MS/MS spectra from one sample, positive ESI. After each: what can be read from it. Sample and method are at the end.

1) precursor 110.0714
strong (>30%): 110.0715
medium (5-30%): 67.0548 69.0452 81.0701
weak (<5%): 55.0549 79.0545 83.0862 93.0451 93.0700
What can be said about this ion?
Peaks explained: 93.0451 C5H5N2+, 69.0452 C3H5N2+, 55.0549 C4H7+. Ion formula C5H8N3+; adduct and structure open. Eluted at 597 s.

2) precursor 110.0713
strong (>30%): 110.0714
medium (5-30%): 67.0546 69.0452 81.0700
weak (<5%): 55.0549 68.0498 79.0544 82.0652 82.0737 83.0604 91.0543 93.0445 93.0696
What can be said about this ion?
Peaks explained: 93.0445 C5H5N2+, 83.0604 C4H7N2+, 69.0452 C3H5N2+. Ion formula C5H8N3+; adduct and structure open. Eluted at 659 s.

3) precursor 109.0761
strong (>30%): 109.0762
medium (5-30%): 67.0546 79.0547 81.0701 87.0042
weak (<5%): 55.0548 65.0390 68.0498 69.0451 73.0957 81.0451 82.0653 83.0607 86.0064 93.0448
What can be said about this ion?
C6H9N2+; most likely C6H8N2 as [M+H]+. No structure assigned. Eluted at 566 s.

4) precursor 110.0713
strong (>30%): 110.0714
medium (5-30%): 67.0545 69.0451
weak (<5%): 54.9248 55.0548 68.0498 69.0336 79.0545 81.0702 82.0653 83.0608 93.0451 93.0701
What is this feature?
Ion formula C5H8N3+; adduct and structure open. Eluted at 627 s.

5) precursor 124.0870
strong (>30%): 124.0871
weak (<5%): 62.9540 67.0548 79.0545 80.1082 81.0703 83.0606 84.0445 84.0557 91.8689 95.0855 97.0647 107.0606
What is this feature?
Ion formula C6H10N3+; adduct and structure open. Eluted at 632 s.

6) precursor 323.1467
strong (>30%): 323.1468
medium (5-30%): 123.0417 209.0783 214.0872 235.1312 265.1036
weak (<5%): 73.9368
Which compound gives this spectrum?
Ion formula C15H24NaO6+; adduct and structure open. This scan alone may not settle the call. Eluted at 628 s.

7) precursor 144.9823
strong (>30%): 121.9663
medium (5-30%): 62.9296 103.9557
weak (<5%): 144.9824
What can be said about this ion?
Likely inorganic or metal-containing ion. Eluted at 564 s.

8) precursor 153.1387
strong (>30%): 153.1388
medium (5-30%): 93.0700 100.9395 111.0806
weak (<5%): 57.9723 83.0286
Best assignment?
Ion formula probably C9H17N2+. Eluted at 681 s.

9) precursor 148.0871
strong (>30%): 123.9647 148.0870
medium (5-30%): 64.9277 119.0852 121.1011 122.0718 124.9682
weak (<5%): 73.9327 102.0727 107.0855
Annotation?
Ion formula C8H10N3+; adduct and structure open. This scan alone may not settle the call. Eluted at 566 s.

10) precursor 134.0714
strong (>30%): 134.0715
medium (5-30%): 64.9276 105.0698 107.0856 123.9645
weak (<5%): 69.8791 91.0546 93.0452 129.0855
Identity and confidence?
Ion formula C7H8N3+; adduct and structure open. This scan alone may not settle the call. Eluted at 567 s.

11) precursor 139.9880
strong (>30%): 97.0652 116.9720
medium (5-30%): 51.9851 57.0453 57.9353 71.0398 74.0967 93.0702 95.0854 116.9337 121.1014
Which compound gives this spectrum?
Likely inorganic or metal-containing ion. Eluted at 569 s.

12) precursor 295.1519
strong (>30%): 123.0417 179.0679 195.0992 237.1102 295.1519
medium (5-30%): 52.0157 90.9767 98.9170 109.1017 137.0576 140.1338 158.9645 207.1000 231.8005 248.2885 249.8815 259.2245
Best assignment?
Fragments: 237.1102 C11H18NaO4+, 179.0679 C8H12NaO3+, 123.0417 C5H8NaO2+. C14H24NaO5+; most likely C14H24O5 as [M+Na]+. No structure assigned. Eluted at 614 s.
Possible structures for C14H24O5 [M+Na]+ (probability): CC(CC1COC(C)(C)O1)C1OC(C)(C)OC1C=O, p=0.10 | CC=CC1OC(C)(C)OC1C(O)C1COC(C)(C)O1, p=0.05 | none of these, p=0.85

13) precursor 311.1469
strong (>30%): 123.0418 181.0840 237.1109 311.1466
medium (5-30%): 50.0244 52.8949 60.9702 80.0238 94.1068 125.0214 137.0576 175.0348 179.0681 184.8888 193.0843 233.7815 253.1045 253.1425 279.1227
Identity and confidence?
C14H24NaO6+; most likely C14H24O6 as [M+Na]+. No structure assigned. Eluted at 553 s.

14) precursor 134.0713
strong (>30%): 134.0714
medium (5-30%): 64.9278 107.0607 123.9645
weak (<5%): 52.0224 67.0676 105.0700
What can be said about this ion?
Ion formula C7H8N3+; adduct and structure open. This scan alone may not settle the call. Eluted at 621 s.

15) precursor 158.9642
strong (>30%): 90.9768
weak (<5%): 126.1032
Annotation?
Likely inorganic or metal-containing ion. This scan alone may not settle the call. Eluted at 564 s.

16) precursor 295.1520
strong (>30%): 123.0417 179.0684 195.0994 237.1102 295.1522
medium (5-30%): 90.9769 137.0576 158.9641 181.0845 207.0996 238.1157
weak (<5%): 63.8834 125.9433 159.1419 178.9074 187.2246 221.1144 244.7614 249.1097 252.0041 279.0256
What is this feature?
C14H24NaO5+; most likely C14H24O5 as [M+Na]+. No structure assigned. Eluted at 554 s.
Possible structures for C14H24O5 [M+Na]+ (probability): CC(CC1COC(C)(C)O1)C1OC(C)(C)OC1C=O, p=0.10 | CC=CC1OC(C)(C)OC1C(O)C1COC(C)(C)O1, p=0.05 | none of these, p=0.85

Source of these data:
Mass spectrometer: Q Exactive
Method: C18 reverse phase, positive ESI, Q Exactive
Run type: blank
Title: SD Zoo - Rhino fecal samples 2019
Tags: Rhino, fecal
Repository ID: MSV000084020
